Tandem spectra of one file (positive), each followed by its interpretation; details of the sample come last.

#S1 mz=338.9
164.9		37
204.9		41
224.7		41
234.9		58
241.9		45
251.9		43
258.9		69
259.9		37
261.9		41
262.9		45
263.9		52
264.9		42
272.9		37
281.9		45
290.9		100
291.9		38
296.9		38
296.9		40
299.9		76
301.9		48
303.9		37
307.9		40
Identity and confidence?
Likely inorganic or metal-containing ion. Confidence 0.65. RT = 2.3 min

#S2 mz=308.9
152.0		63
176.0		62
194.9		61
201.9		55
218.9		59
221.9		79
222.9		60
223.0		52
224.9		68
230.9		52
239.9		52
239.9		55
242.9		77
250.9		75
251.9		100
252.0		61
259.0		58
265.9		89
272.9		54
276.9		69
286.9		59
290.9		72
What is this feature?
Likely inorganic or metal-containing ion. Confidence 0.65. RT = 2.3 min

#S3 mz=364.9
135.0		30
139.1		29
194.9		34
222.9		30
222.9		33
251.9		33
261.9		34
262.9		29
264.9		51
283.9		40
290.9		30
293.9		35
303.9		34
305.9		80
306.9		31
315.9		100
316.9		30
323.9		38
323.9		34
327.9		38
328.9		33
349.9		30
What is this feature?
Likely inorganic or metal-containing ion. Confidence 0.65. RT = 2.4 min

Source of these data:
The study covers: Acropora yongei, Pocillopora damicornis, Bryopsis, Halimeda
Instrument: maXis
Method: maXis instrument
Data set: coral-algae laboratory interaction experiments
Accession: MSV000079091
